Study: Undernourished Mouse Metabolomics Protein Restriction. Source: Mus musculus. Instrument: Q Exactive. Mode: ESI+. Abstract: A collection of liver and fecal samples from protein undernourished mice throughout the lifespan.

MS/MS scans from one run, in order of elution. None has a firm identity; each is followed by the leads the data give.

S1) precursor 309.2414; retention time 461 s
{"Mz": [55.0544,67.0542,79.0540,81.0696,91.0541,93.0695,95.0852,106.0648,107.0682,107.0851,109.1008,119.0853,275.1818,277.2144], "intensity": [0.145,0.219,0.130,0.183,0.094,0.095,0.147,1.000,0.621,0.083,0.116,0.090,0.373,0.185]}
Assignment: C19H33O3+; most likely C19H32O3 as [M+H]+. No structure assigned. Much of the strong signal is not assigned to this ion.

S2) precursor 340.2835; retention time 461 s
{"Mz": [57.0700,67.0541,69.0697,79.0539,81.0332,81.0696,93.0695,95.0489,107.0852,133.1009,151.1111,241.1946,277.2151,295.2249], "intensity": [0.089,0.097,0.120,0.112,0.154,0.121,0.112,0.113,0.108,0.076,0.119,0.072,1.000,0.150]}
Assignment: C20H38NO3+; most likely C20H34O3 as [M+NH4]+. No structure assigned. Confidence 0.89.
Possible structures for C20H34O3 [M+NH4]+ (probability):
ethyl 9-(5-pentylfuran-2-yl)nonanoate, CCCCCc1ccc(CCCCCCCCC(=O)OCC)o1 (0.30)
11-(5-pentylfuran-2-yl)undecanoic acid, CCCCCc1ccc(CCCCCCCCCCC(=O)O)o1 (0.04)
not listed (0.66)
Annotated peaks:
295.2249 = C18H31O3+ (C2H7N lost)
277.2151 = C18H29O2+ (C2H9NO lost)
241.1946 = C18H25+ (C2H13NO3 lost)
151.1111 = C10H15O+ (C10H23NO2 lost)
133.1009 = C10H13+
107.0852 = C8H11+
95.0489 = C6H7O+
93.0695 = C7H9+
81.0696 = C6H9+
81.0332 = C5H5O+
79.0539 = C6H7+
69.0697 = C5H9+
67.0541 = C5H7+
57.0700 = C4H9+

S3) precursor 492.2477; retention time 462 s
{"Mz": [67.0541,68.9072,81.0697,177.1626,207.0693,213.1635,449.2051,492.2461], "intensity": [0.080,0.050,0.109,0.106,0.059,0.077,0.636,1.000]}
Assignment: A weak lead: LPE 16:0, C21H44NO7P, [M+K]+. Another ion of the same compound would help confirm this. Confidence 0.61.
Annotated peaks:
492.2461 = precursor
449.2051 = C19H39KO7P+ (C2H5N lost)
213.1635 = C16H21+
177.1626 = C13H21+
81.0697 = C6H9+
67.0541 = C5H7+

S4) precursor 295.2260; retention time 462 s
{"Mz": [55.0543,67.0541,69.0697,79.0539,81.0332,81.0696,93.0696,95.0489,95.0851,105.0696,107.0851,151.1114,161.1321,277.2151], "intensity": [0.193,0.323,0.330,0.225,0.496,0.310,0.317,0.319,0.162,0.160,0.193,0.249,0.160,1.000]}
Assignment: Tentative composition C18H31O3+. A better scan would help confirm this. Confidence 0.59.
Annotated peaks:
277.2151 = C18H29O2+ (H2O lost)
161.1321 = C12H17+ (C6H14O3 lost)
151.1114 = C10H15O+ (C8H16O2 lost)
107.0851 = C8H11+ (C10H20O3 lost)
105.0696 = C8H9+ (C10H22O3 lost)
95.0851 = C7H11+
95.0489 = C6H7O+
93.0696 = C7H9+
81.0696 = C6H9+
81.0332 = C5H5O+
79.0539 = C6H7+
69.0697 = C5H9+
67.0541 = C5H7+
55.0543 = C4H7+

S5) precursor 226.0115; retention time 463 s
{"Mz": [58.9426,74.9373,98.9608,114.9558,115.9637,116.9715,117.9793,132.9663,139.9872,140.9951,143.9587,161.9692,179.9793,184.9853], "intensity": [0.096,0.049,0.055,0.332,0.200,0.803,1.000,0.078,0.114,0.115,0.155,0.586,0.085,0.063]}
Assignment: Reads as inorganic or metal-containing ion. Confidence 0.80.

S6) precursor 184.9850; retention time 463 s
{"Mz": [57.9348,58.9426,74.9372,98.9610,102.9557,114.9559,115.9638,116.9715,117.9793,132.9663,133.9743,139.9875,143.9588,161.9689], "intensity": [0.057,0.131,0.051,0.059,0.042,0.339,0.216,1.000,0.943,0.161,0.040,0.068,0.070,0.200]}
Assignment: Reads as inorganic or metal-containing ion. Confidence 0.80.

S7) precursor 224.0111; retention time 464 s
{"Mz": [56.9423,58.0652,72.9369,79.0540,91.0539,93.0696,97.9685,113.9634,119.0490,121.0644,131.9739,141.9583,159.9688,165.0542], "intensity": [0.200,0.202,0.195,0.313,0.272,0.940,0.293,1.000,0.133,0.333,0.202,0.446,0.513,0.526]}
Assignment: Reads as inorganic or metal-containing ion. Confidence 0.80.

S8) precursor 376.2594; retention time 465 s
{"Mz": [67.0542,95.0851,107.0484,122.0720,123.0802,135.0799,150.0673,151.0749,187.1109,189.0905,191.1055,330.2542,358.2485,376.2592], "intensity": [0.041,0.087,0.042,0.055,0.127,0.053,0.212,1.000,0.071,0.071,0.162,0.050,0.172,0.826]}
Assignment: Tentative composition C21H34N3O3+. A better scan would help confirm this. Confidence 0.72.
Annotated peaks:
376.2592 = precursor
358.2485 = C21H32N3O2+ (H2O lost)
330.2542 = C20H32N3O+ (CH2O2 lost)
189.0905 = C12H13O2+ (C9H21N3O lost)
187.1109 = C13H15O+ (C8H19N3O2 lost)
151.0749 = C9H11O2+
150.0673 = C7H8N3O+
135.0799 = C9H11O+
123.0802 = C8H11O+
122.0720 = C6H8N3+
107.0484 = C7H7O+
95.0851 = C7H11+
67.0542 = C5H7+

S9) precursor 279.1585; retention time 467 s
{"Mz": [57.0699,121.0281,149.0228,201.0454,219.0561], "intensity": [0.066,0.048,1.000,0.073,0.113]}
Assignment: [M+H]+ of C16H22O4; probably Dibutyl phthalate, CCCCOC(=O)c1ccccc1C(=O)OCCCC or a near isomer. Likely class: Benzene and substituted derivatives. Confidence 0.82.
Possible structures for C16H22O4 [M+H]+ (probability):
Dibutyl phthalate, CCCCOC(=O)c1ccccc1C(=O)OCCCC (0.82)
Diisobutyl phthalate, CC(C)COC(=O)c1ccccc1C(=O)OCC(C)C (0.06)
not listed (0.12)
Annotated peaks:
149.0228 = C8H5O3+ (C8H18O lost)
121.0281 = C7H5O2+ (C9H18O2 lost)
57.0699 = C4H9+

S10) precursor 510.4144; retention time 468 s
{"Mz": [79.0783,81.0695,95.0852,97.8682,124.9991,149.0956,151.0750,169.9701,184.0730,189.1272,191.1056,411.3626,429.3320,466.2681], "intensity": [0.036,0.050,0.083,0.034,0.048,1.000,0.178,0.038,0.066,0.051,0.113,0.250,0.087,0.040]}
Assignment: Tentative composition C30H56NO5+. A better scan would help confirm this. Confidence 0.56.
Annotated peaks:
429.3320 = C28H45O3+ (C2H11NO2 lost)
411.3626 = C29H47O+ (CH9NO4 lost)
191.1056 = C12H15O2+
189.1272 = C13H17O+
151.0750 = C9H11O2+
149.0956 = C10H13O+
95.0852 = C7H11+
81.0695 = C6H9+

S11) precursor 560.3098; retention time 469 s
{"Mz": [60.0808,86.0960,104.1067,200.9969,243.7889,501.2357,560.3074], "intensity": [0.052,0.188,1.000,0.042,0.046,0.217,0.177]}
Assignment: Likely the lipid LPC 18:1 (C26H52NO7P, [M+K]+). Confidence 0.89.
Annotated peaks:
560.3074 = precursor
501.2357 = C23H43KO7P+ (C3H9N lost)
104.1067 = C5H14NO+
86.0960 = C5H12N+
60.0808 = C3H10N+

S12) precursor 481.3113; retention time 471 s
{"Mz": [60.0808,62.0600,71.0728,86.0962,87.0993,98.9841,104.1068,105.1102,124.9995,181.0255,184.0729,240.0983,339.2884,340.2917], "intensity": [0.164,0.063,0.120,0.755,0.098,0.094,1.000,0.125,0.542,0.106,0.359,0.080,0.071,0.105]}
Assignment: The ion is C23H47NO7P+. Likely class: Glycerophospholipids. The selected precursor is its M+1 isotope peak. Confidence 0.94.

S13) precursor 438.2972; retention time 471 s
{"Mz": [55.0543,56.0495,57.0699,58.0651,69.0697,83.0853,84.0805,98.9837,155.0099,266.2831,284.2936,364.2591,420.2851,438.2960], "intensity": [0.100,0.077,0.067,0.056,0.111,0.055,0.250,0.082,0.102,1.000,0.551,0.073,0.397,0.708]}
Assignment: C21H45NO6P+; most likely C21H44NO6P as [M+H]+. No structure assigned. A better scan would help confirm this. Confidence 0.75.
Annotated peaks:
438.2960 = precursor
420.2851 = C21H43NO5P+ (H2O lost)
364.2591 = C18H39NO4P+ (C3H6O2 lost)
284.2936 = C18H38NO+ (C3H7O5P lost)
266.2831 = C18H36N+ (C3H9O6P lost)
155.0099 = C3H8O5P+
98.9837 = H4O4P+
84.0805 = C5H10N+
83.0853 = C6H11+
69.0697 = C5H9+
58.0651 = C3H8N+
57.0699 = C4H9+
56.0495 = C3H6N+
55.0543 = C4H7+

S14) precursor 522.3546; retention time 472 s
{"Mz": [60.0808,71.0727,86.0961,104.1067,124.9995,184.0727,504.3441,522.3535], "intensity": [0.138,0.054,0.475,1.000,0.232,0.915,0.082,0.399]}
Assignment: Tentative composition C26H53NO7P+. Likely class: Glycerophospholipids. A better scan would help confirm this. Confidence 0.89.
Annotated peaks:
522.3535 = precursor
504.3441 = C26H51NO6P+ (H2O lost)
184.0727 = C5H15NO4P+
124.9995 = C2H6O4P+
104.1067 = C5H14NO+
86.0961 = C5H12N+
60.0808 = C3H10N+

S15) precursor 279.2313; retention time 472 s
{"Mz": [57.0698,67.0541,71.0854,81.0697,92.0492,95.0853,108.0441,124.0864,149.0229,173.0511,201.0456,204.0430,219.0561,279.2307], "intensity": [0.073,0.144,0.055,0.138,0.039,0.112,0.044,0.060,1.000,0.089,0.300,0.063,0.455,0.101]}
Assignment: Tentative composition C18H31O2+. A better scan would help confirm this. Much of the strong signal is not assigned to this ion.

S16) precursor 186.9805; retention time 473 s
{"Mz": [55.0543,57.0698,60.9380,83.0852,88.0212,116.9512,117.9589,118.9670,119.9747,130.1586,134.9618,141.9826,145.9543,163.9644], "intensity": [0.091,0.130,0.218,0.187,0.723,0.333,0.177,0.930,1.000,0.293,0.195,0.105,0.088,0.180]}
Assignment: Reads as inorganic or metal-containing ion. Confidence 0.80.

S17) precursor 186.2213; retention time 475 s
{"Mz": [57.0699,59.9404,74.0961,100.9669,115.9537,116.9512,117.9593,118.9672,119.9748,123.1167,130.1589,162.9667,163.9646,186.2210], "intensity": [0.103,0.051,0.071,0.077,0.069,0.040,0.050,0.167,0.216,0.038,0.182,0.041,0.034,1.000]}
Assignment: The ion is C12H28N+.

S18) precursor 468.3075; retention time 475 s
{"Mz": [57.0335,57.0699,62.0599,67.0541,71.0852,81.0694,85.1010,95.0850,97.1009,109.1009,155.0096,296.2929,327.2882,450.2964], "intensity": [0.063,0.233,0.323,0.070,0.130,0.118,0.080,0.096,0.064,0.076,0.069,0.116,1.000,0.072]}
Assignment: Tentative composition C22H47NO7P+. A better scan would help confirm this. Confidence 0.83.
Annotated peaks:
450.2964 = C22H45NO6P+ (H2O lost)
327.2882 = C20H39O3+ (C2H8NO4P lost)
296.2929 = C19H38NO+ (C3H9O6P lost)
155.0096 = C3H8O5P+
109.1009 = C8H13+
97.1009 = C7H13+
95.0850 = C7H11+
85.1010 = C6H13+
81.0694 = C6H9+
71.0852 = C5H11+
67.0541 = C5H7+
62.0599 = C2H8NO+
57.0699 = C4H9+
57.0335 = C3H5O+

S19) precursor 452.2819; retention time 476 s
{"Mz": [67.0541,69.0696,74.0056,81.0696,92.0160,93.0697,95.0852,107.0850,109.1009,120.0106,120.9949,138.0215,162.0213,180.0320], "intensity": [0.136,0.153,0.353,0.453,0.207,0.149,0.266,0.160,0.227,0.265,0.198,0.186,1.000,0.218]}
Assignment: Tentative composition C25H42NO4S+. A better scan would help confirm this. Confidence 0.71.
Possible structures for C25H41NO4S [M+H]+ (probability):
CC(=O)NC(CS(=O)CC=C(C)CCC=C(C)CCC=C(C)CCC=C(C)C)C(=O)O (0.33)
not listed (0.67)
Annotated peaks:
180.0320 = C5H10NO4S+
162.0213 = C5H8NO3S+
138.0215 = C3H8NO3S+
120.9949 = C3H5O3S+
120.0106 = C3H6NO2S+
109.1009 = C8H13+
107.0850 = C8H11+
95.0852 = C7H11+
93.0697 = C7H9+
92.0160 = C2H6NOS+
81.0696 = C6H9+
74.0056 = C2H4NS+
69.0696 = C5H9+
67.0541 = C5H7+

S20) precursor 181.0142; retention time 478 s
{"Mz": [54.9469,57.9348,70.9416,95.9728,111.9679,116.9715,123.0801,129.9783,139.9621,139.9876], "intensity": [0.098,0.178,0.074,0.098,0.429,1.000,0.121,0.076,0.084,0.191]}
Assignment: Reads as inorganic or metal-containing ion. Confidence 0.80.

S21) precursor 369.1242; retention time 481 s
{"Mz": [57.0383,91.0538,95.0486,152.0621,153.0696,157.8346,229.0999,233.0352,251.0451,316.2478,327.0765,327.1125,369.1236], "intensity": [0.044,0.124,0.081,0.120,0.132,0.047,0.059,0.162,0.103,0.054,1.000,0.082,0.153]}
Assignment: [M+H]+ of C21H21O4P; a weak lead is diphenyl (4-propan-2-ylphenyl) phosphate, CC(C)c1ccc(OP(=O)(Oc2ccccc2)Oc2ccccc2)cc1 or something close to it. Likely class: Organic phosphoric acids and derivatives. Confidence 0.51.
Possible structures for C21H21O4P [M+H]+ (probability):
2-Isopropylphenyl diphenyl phosphate, CC(C)c1ccccc1OP(=O)(Oc1ccccc1)Oc1ccccc1 (0.30)
diphenyl (4-propan-2-ylphenyl) phosphate, CC(C)c1ccc(OP(=O)(Oc2ccccc2)Oc2ccccc2)cc1 (0.19)
diphenyl (3-propan-2-ylphenyl) phosphate, CC(C)c1cccc(OP(=O)(Oc2ccccc2)Oc2ccccc2)c1 (0.03)
not listed (0.48)
Annotated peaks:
369.1236 = precursor
327.1125 = C19H20O3P+ (C2H2O lost)
327.0765 = C18H16O4P+ (C3H6 lost)
251.0451 = C12H12O4P+ (C9H10 lost)
233.0352 = C12H10O3P+ (C9H12O lost)
95.0486 = C6H7O+
91.0538 = C7H7+

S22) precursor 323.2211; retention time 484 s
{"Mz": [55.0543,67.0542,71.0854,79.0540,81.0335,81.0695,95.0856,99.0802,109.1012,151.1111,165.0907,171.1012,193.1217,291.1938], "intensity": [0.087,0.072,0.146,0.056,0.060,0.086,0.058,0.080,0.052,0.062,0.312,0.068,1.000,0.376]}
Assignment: C19H31O4+; most likely C19H30O4 as [M+H]+. No structure assigned. Confidence 0.76.
Annotated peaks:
291.1938 = C18H27O3+ (CH4O lost)
193.1217 = C12H17O2+ (C7H14O2 lost)
171.1012 = C9H15O3+ (C10H16O lost)
165.0907 = C10H13O2+ (C9H18O2 lost)
151.1111 = C10H15O+ (C9H16O3 lost)
109.1012 = C8H13+
99.0802 = C6H11O+
95.0856 = C7H11+
81.0695 = C6H9+
81.0335 = C5H5O+
79.0540 = C6H7+
71.0854 = C5H11+
67.0542 = C5H7+
55.0543 = C4H7+

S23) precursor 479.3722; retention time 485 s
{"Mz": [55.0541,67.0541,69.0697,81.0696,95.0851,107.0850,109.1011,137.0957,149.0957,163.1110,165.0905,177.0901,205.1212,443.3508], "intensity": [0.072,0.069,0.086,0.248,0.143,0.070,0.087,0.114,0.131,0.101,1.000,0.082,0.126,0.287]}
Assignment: [M+H]+ of C29H50O5; a weak lead is Cc1c(C)c2c(c(C)c1O)CCC(C)(CCCC(C)CCCC(C)(O)CCC(O)C(C)(C)O)O2 or something close to it. Likely class: Prenol lipids. Confidence 0.51.
Possible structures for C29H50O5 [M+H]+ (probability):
Cc1c(C)c2c(c(C)c1O)CCC(C)(CCCC(C)CCCC(C)(O)CCC(O)C(C)(C)O)O2 (0.12)
CCC(O)C(O)CCC(C)(O)CCCC(C)CCCC1(C)CCc2c(C)c(O)c(C)c(C)c2O1 (0.06)
Cc1c(C)c2c(c(C)c1O)CCC(C)(CCCC(CO)CCCC(CO)CCCC(C)CO)O2 (0.04)
not listed (0.78)
Annotated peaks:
443.3508 = C29H47O3+ (2 H2O lost)
205.1212 = C13H17O2+
177.0901 = C11H13O2+
165.0905 = C10H13O2+
163.1110 = C11H15O+
149.0957 = C10H13O+
137.0957 = C9H13O+
109.1011 = C8H13+
107.0850 = C8H11+
95.0851 = C7H11+
81.0696 = C6H9+
69.0697 = C5H9+
67.0541 = C5H7+
55.0541 = C4H7+

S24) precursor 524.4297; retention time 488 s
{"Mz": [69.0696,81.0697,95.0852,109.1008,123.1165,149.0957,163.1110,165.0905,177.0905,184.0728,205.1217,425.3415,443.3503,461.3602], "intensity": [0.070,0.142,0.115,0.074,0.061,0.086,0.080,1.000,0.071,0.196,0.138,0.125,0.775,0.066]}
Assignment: C31H58NO5+; most likely C31H54O5 as [M+NH4]+. No structure assigned. Likely class: Prenol lipids. Confidence 0.87.
Annotated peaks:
461.3602 = C29H49O4+ (C2H9NO lost)
443.3503 = C29H47O3+ (C2H11NO2 lost)
425.3415 = C29H45O2+ (C2H13NO3 lost)
205.1217 = C13H17O2+
177.0905 = C11H13O2+
165.0905 = C10H13O2+
163.1110 = C11H15O+
149.0957 = C10H13O+
123.1165 = C9H15+
109.1008 = C8H13+
95.0852 = C7H11+
81.0697 = C6H9+
69.0696 = C5H9+

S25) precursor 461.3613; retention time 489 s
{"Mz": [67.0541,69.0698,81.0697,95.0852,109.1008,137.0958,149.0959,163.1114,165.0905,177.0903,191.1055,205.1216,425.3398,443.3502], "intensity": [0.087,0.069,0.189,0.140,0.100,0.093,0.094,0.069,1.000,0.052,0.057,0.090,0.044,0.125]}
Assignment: [M+H]+ of C29H48O4; a weak lead is 13'-carboxy-alpha-tocopherol, Cc1c(C)c2c(c(C)c1O)CCC(C)(CCCC(C)CCCC(C)CCCC(C)C(=O)O)O2 or something close to it. Likely class: Prenol lipids. Confidence 0.51.
Possible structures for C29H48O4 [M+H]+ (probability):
13'-carboxy-alpha-tocopherol, Cc1c(C)c2c(c(C)c1O)CCC(C)(CCCC(C)CCCC(C)CCCC(C)C(=O)O)O2 (0.34)
not listed (0.66)
Annotated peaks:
443.3502 = C29H47O3+ (H2O lost)
425.3398 = C29H45O2+ (2 H2O lost)
205.1216 = C13H17O2+
191.1055 = C12H15O2+
177.0903 = C11H13O2+
165.0905 = C10H13O2+
163.1114 = C11H15O+
149.0959 = C10H13O+
137.0958 = C9H13O+
109.1008 = C8H13+
95.0852 = C7H11+
81.0697 = C6H9+
69.0698 = C5H9+
67.0541 = C5H7+

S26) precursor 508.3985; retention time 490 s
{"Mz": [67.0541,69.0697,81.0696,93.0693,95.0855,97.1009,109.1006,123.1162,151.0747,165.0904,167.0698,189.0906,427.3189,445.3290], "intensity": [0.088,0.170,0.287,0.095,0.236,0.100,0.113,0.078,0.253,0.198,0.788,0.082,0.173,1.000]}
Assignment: C30H54NO5+; most likely C30H50O5 as [M+NH4]+. No structure assigned. A better scan would help confirm this. Confidence 0.74.
Annotated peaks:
445.3290 = C28H45O4+ (C2H9NO lost)
427.3189 = C28H43O3+ (C2H11NO2 lost)
189.0906 = C12H13O2+
167.0698 = C9H11O3+
165.0904 = C10H13O2+
151.0747 = C9H11O2+
123.1162 = C9H15+
109.1006 = C8H13+
97.1009 = C7H13+
95.0855 = C7H11+
93.0693 = C7H9+
81.0696 = C6H9+
69.0697 = C5H9+
67.0541 = C5H7+

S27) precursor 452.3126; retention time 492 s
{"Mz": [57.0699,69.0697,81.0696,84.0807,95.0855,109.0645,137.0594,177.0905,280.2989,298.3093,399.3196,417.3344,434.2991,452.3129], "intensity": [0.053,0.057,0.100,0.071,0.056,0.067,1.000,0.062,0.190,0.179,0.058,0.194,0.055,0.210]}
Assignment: Likely the lipid LPE O-17:1 (C22H46NO6P, [M+H]+). A better scan would help confirm this. Confidence 0.85.
Annotated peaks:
452.3129 = precursor
434.2991 = C22H45NO5P+ (H2O lost)
298.3093 = C19H40NO+ (C3H7O5P lost)
280.2989 = C19H38N+ (C3H9O6P lost)
177.0905 = C11H13O2+
137.0594 = C8H9O2+
109.0645 = C7H9O+
95.0855 = C7H11+
84.0807 = C5H10N+
81.0696 = C6H9+
69.0697 = C5H9+
57.0699 = C4H9+

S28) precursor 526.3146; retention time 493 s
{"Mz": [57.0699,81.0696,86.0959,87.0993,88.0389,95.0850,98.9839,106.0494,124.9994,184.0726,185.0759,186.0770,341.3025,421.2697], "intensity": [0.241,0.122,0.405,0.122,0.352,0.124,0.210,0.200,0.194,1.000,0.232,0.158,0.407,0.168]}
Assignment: A weak lead: LPS 18:0, C24H48NO9P, [M+H]+. Confidence 0.54.
Annotated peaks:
421.2697 = C21H42O6P+ (C3H7NO3 lost)
341.3025 = C21H41O3+ (C3H8NO6P lost)
184.0726 = C5H15NO4P+
124.9994 = C2H6O4P+
106.0494 = C3H8NO3+
98.9839 = H4O4P+
95.0850 = C7H11+
88.0389 = C3H6NO2+
86.0959 = C5H12N+
81.0696 = C6H9+
57.0699 = C4H9+

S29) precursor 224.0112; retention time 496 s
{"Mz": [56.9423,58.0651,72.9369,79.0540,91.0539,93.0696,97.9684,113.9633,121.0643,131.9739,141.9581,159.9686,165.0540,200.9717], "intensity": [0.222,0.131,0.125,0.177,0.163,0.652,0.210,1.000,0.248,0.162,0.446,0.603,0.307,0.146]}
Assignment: Reads as inorganic or metal-containing ion. Confidence 0.80.
